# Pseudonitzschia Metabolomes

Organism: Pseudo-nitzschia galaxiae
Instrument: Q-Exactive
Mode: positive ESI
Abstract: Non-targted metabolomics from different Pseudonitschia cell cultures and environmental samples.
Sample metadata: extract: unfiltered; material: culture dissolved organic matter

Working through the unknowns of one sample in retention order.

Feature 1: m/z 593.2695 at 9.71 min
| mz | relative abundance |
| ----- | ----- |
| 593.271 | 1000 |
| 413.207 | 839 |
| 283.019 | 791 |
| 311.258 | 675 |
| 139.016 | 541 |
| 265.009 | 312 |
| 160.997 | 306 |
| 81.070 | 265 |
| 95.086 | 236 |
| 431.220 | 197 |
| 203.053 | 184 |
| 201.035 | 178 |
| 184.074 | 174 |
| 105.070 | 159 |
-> C25H47NaO12P+; most likely C25H47O12P as [M+Na]+. No structure assigned. Class: Glycerophospholipids.
Peak assignments: 81.070 C6H9+; 95.086 C7H11+; 105.070 C8H9+; 160.997 C3H7NaO4P+; 184.074 C9H12O4+•; 203.053 C6H12NaO6+; 265.009 C6H11NaO8P+; 283.019 C6H13NaO9P+; 311.258 C19H35O3+; 413.207 C19H35NaO6P+; 431.220 C21H36O7P+; 593.271 C25H47NaO12P+ precursor

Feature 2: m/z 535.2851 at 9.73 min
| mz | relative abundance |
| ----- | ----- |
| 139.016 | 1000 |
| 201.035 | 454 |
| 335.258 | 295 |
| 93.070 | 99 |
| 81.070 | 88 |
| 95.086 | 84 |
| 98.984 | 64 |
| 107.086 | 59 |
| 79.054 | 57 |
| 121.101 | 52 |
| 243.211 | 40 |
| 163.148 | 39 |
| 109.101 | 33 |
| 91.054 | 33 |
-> By mass alone: 121.101 C9H13+, 107.086 C8H11+, 95.086 C7H11+, 93.070 C7H9+, 81.070 C6H9+, 79.054 C6H7+. Tentative formulas, best first: C26H48O7PS+ (100% of fragment height).

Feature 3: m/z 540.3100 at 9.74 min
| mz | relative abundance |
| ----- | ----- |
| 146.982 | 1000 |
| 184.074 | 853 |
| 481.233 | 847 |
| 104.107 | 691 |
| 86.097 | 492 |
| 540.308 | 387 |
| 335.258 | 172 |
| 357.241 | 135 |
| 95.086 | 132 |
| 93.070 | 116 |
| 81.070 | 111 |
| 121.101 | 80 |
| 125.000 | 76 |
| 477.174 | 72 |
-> By mass alone: 121.101 C9H13+, 104.107 C5H14NO+, 95.086 C7H11+, 93.070 C7H9+, 86.097 C5H12N+, 81.070 C6H9+. Possible markers: 104.107 (choline).

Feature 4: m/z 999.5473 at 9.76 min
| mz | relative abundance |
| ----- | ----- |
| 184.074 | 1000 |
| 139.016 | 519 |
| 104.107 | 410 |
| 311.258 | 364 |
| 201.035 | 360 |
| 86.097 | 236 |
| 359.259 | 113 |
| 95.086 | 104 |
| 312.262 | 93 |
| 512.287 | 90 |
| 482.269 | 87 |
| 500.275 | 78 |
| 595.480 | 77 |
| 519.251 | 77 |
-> Ion formula probably C50H85N2O14P2+. Another ion of the same compound would help confirm this.
Peak assignments: 86.097 C5H12N+; 95.086 C7H11+; 104.107 C5H14NO+; 139.016 C3H8O4P+; 184.074 C5H15NO4P+; 311.258 C19H35O3+; 512.287 C26H42NO9+; 519.251 C28H40O7P+

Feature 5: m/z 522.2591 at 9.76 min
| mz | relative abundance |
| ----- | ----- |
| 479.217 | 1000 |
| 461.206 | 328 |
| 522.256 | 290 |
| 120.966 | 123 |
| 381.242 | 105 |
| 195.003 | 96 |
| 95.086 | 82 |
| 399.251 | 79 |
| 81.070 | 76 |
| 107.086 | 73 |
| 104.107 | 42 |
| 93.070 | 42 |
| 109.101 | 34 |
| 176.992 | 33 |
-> A weak lead: LPE 20:5, C25H42NO7P, [M+Na]+.
Peak assignments: 81.070 C6H9+; 93.070 C7H9+; 95.086 C7H11+; 104.107 C5H14NO+; 107.086 C8H11+; 195.003 C3H9NaO6P+; 461.206 C23H35NaO6P+; 479.217 C23H37NaO7P+; 522.256 C25H42NNaO7P+ precursor

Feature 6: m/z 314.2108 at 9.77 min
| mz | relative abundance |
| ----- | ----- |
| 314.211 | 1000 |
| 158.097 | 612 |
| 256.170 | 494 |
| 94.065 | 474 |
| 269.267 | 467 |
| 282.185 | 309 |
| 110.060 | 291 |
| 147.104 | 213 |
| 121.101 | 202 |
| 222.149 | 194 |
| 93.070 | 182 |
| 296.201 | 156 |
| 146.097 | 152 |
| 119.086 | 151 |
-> Ion formula probably C20H28NO2+. Another ion of the same compound would help confirm this.
Peak assignments: 93.070 C7H9+; 94.065 C6H8N+; 110.060 C6H8NO+; 119.086 C9H11+; 121.101 C9H13+; 146.097 C10H12N+; 147.104 C10H13N+•; 158.097 C11H12N+; 222.149 C13H20NO2+; 256.170 C17H22NO+; 282.185 C19H24NO+; 296.201 C20H26NO+; 314.211 C20H28NO2+ precursor

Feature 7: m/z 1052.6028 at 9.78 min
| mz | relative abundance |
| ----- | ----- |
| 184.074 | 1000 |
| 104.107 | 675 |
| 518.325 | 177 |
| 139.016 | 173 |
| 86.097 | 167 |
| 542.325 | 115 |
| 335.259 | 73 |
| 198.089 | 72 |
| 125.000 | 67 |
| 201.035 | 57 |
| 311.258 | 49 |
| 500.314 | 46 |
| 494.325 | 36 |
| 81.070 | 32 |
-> By mass alone: 104.107 C5H14NO+, 86.097 C5H12N+. Possible markers: 104.107 (choline).

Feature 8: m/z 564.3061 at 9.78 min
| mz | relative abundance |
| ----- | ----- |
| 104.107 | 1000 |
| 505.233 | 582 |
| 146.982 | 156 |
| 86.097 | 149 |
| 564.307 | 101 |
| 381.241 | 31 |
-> A weak lead: LPC 20:5, C28H48NO7P, [M+Na]+.
Peak assignments: 86.097 C5H12N+; 104.107 C5H14NO+; 146.982 C2H5NaO4P+; 505.233 C25H39NaO7P+; 564.307 C28H48NNaO7P+ precursor

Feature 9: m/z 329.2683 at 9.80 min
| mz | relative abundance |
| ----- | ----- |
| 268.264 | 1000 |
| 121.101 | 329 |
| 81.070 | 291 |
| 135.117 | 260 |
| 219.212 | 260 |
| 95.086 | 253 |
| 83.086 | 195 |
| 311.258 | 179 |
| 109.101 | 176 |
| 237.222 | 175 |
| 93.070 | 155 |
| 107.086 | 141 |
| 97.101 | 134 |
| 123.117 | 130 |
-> Ion formula C19H37O4+; adduct and structure open. Class: Glycerolipids.
Peak assignments: 81.070 C6H9+; 83.086 C6H11+; 93.070 C7H9+; 95.086 C7H11+; 97.101 C7H13+; 107.086 C8H11+; 109.101 C8H13+; 121.101 C9H13+; 123.117 C9H15+; 135.117 C10H15+; 219.212 C16H27+; 237.222 C16H29O+; 311.258 C19H35O3+

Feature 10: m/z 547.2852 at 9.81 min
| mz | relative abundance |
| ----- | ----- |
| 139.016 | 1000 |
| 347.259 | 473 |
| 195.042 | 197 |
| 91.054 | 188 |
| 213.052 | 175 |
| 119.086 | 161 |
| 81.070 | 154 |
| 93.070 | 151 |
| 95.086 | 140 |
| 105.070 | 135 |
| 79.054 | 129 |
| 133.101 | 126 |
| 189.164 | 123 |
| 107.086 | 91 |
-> By mass alone: 133.101 C10H13+, 119.086 C9H11+, 107.086 C8H11+, 105.070 C8H9+, 95.086 C7H11+, 93.070 C7H9+, 91.054 C7H7+, 81.070 C6H9+, 79.054 C6H7+. Possible markers: 91.054 (benzyl or tropylium). Tentative formulas, best first: C27H48O7PS+ (100% of fragment height).

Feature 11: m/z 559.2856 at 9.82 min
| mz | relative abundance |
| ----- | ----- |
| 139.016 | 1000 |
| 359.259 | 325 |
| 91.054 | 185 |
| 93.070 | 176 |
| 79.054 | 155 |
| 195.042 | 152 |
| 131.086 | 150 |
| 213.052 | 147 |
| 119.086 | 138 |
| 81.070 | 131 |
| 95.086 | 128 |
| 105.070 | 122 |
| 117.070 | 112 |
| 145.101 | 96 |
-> Ion formula probably C28H48O7PS+.
Peak assignments: 79.054 C6H7+; 81.070 C6H9+; 91.054 C7H7+; 93.070 C7H9+; 95.086 C7H11+; 105.070 C8H9+; 117.070 C9H9+; 119.086 C9H11+; 131.086 C10H11+; 139.016 C3H8O4P+; 145.101 C11H13+; 195.042 C6H12O5P+; 213.052 C6H14O6P+; 359.259 C23H35O3+

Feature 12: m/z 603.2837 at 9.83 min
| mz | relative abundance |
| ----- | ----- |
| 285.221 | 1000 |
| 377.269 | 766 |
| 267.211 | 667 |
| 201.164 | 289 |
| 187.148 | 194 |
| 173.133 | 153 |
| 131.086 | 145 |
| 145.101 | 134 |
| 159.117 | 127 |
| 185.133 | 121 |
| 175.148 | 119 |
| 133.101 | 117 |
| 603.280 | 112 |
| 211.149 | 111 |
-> A weak lead: SQMG 20:5, C29H46O11S, [M+H]+.
Peak assignments: 131.086 C10H11+; 133.101 C10H13+; 145.101 C11H13+; 159.117 C12H15+; 173.133 C13H17+; 175.148 C13H19+; 185.133 C14H17+; 187.148 C14H19+; 201.164 C15H21+; 211.149 C16H19+; 267.211 C20H27+; 285.221 C20H29O+; 377.269 C23H37O4+; 603.280 C29H47O11S+ precursor

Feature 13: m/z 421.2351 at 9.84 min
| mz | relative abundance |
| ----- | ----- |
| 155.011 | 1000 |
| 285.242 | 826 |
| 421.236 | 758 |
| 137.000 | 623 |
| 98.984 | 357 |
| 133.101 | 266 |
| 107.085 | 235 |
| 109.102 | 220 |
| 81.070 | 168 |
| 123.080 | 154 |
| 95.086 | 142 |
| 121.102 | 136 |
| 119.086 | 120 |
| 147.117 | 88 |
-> Likely the lipid LPG 14:0 (C20H41O9P, [M+H-2H2O]+).
Peak assignments: 81.070 C6H9+; 95.086 C7H11+; 98.984 H4O4P+; 107.085 C8H11+; 109.102 C8H13+; 119.086 C9H11+; 121.102 C9H13+; 123.080 C8H11O+; 133.101 C10H13+; 137.000 C3H6O4P+; 147.117 C11H15+; 155.011 C3H8O5P+; 285.242 C17H33O3+; 421.236 C20H38O7P+ precursor

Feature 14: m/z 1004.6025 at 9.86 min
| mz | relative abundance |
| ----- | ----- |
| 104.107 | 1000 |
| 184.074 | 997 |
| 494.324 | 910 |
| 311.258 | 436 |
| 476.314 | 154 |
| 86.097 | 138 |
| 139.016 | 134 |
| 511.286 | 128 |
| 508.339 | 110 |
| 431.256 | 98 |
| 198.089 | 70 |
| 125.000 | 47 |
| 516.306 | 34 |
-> By mass alone: 104.107 C5H14NO+, 86.097 C5H12N+. Possible markers: 104.107 (choline).

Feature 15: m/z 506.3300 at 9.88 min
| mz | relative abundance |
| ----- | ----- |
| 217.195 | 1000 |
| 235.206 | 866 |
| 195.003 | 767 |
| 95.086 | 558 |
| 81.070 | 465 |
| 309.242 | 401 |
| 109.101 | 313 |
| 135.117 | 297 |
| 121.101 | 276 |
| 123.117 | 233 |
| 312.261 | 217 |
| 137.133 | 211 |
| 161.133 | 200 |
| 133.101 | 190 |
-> By mass alone: 161.133 C12H17+, 137.133 C10H17+, 135.117 C10H15+, 133.101 C10H13+, 123.117 C9H15+, 121.101 C9H13+, 109.101 C8H13+, 95.086 C7H11+, 81.070 C6H9+.

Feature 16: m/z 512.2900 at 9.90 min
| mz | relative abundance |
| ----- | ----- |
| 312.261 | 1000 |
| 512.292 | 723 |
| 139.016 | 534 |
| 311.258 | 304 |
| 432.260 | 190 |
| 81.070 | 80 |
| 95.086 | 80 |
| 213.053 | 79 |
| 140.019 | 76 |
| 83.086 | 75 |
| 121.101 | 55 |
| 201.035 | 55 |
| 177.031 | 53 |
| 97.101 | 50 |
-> By mass alone: 121.101 C9H13+, 95.086 C7H11+, 83.086 C6H11+, 81.070 C6H9+.

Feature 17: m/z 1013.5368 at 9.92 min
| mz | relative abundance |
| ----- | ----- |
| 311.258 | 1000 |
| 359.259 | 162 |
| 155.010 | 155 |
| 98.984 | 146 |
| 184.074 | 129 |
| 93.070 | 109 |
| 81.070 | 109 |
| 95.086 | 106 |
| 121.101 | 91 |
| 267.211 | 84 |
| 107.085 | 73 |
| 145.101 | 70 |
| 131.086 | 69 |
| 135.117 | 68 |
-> By mass alone: 145.101 C11H13+, 135.117 C10H15+, 131.086 C10H11+, 121.101 C9H13+, 107.085 C8H11+, 95.086 C7H11+, 93.070 C7H9+, 81.070 C6H9+.

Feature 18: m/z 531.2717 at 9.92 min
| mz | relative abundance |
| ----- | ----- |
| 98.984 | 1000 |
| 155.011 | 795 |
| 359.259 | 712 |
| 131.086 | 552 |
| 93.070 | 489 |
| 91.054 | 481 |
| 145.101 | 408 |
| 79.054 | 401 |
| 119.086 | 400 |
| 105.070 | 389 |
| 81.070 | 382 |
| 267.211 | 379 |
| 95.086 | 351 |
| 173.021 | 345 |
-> A weak lead: LPG 20:5, C26H43O9P, [M+H]+.
Peak assignments: 79.054 C6H7+; 81.070 C6H9+; 91.054 C7H7+; 93.070 C7H9+; 95.086 C7H11+; 98.984 H4O4P+; 105.070 C8H9+; 119.086 C9H11+; 131.086 C10H11+; 145.101 C11H13+; 155.011 C3H8O5P+; 173.021 C3H10O6P+; 267.211 C20H27+; 359.259 C23H35O3+

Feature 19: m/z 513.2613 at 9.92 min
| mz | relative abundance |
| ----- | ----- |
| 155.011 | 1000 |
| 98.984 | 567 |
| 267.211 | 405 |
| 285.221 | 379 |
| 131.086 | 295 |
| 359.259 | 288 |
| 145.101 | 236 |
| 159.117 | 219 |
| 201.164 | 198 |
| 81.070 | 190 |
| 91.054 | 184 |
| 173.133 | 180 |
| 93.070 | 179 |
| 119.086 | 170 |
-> Ion formula probably C26H42O8P+.
Peak assignments: 81.070 C6H9+; 91.054 C7H7+; 93.070 C7H9+; 98.984 H4O4P+; 119.086 C9H11+; 131.086 C10H11+; 145.101 C11H13+; 155.011 C3H8O5P+; 159.117 C12H15+; 173.133 C13H17+; 201.164 C15H21+; 267.211 C20H27+; 285.221 C20H29O+; 359.259 C23H35O3+

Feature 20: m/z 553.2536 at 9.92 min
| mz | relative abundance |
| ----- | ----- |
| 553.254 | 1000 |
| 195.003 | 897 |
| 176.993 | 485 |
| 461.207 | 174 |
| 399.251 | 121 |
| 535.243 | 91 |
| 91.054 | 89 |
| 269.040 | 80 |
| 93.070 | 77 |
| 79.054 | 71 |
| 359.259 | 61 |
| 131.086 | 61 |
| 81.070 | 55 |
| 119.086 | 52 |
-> Likely the lipid LPG 20:5 (C26H43O9P, [M+Na]+).
Peak assignments: 79.054 C6H7+; 81.070 C6H9+; 91.054 C7H7+; 93.070 C7H9+; 119.086 C9H11+; 131.086 C10H11+; 176.993 C3H7NaO5P+; 195.003 C3H9NaO6P+; 359.259 C23H35O3+; 461.207 C23H35NaO6P+; 535.243 C26H41NaO8P+; 553.254 C26H43NaO9P+ precursor

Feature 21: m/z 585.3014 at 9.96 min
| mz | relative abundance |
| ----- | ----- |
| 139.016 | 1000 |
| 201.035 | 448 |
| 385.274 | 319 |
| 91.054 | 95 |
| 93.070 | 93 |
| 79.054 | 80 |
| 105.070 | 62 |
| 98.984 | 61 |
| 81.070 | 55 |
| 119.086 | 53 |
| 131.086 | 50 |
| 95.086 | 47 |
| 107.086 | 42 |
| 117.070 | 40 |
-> By mass alone: 119.086 C9H11+, 105.070 C8H9+, 93.070 C7H9+, 91.054 C7H7+, 81.070 C6H9+, 79.054 C6H7+.

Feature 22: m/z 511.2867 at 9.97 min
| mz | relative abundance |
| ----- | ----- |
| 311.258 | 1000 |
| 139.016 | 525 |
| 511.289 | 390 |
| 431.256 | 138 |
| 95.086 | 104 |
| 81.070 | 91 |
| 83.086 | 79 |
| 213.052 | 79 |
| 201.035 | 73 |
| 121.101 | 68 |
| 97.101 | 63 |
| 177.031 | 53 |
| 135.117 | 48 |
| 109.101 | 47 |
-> By mass alone: 121.101 C9H13+, 97.101 C7H13+, 95.086 C7H11+, 83.086 C6H11+, 81.070 C6H9+.

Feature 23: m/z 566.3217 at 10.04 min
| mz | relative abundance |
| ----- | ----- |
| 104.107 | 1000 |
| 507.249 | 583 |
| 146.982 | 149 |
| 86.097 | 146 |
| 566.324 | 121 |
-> A weak lead: LPC 20:4, C28H50NO7P, [M+Na]+.
Peak assignments: 86.097 C5H12N+; 104.107 C5H14NO+; 146.982 C2H5NaO4P+; 507.249 C25H41NaO7P+; 566.324 C28H50NNaO7P+ precursor

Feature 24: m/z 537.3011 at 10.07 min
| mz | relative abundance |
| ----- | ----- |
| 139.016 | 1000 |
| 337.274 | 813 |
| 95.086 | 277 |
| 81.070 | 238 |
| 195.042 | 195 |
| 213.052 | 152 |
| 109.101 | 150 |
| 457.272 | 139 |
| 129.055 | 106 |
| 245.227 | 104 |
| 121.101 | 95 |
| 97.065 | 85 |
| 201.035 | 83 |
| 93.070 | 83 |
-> By mass alone: 129.055 C6H9O3+, 121.101 C9H13+, 109.101 C8H13+, 97.065 C6H9O+, 95.086 C7H11+, 93.070 C7H9+, 81.070 C6H9+. Tentative formulas, best first: C26H50O7PS+ (100% of fragment height).

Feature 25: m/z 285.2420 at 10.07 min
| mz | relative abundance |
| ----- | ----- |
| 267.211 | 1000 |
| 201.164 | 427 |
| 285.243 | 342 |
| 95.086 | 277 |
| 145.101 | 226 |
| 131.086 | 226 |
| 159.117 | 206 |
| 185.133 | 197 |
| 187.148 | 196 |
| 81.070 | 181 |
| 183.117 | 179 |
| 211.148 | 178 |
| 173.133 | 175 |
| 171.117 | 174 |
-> Ion formula probably C17H33O3+. A better scan would help confirm this.

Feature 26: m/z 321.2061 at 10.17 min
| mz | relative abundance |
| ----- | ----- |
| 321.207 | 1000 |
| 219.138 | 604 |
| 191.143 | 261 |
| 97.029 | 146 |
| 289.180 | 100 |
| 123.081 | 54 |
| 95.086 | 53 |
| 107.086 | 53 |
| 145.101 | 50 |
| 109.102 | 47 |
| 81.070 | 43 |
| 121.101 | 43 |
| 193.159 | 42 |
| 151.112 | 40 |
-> C19H29O4+; most likely C19H28O4 as [M+H]+. No structure assigned.
Peak assignments: 81.070 C6H9+; 95.086 C7H11+; 97.029 C5H5O2+; 107.086 C8H11+; 109.102 C8H13+; 121.101 C9H13+; 123.081 C8H11O+; 145.101 C11H13+; 151.112 C10H15O+; 191.143 C13H19O+; 193.159 C13H21O+; 219.138 C14H19O2+; 289.180 C18H25O3+; 321.207 C19H29O4+ precursor

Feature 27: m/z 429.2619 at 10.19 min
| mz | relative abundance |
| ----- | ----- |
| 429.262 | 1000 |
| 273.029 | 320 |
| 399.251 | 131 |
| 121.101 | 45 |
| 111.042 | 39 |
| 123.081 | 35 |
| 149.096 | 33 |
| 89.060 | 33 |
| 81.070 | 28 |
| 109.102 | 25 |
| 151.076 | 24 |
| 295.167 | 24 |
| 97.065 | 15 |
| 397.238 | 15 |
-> Ion formula probably C24H38NaO5+. Another ion of the same compound would help confirm this.

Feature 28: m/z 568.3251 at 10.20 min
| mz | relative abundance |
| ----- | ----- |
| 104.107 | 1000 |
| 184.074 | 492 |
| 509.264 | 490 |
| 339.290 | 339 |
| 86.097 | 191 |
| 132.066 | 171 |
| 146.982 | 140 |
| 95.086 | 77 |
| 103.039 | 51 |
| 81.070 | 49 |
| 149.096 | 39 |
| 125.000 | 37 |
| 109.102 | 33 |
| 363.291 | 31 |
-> A weak lead: PC 18:1;O2, C26H50NO10P, [M+H]+.
Peak assignments: 81.070 C6H9+; 86.097 C5H12N+; 95.086 C7H11+; 103.039 C4H7O3+; 104.107 C5H14NO+; 132.066 C5H10NO3+; 184.074 C5H15NO4P+; 339.290 C21H39O3+

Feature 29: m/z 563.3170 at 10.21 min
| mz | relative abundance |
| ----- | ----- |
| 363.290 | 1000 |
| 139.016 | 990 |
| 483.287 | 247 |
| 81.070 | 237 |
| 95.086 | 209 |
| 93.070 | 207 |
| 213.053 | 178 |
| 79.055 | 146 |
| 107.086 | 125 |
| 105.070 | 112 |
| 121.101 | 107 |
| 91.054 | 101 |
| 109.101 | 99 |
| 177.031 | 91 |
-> By mass alone: 121.101 C9H13+, 109.101 C8H13+, 107.086 C8H11+, 105.070 C8H9+, 95.086 C7H11+, 93.070 C7H9+, 91.054 C7H7+, 81.070 C6H9+, 79.055 C6H7+.
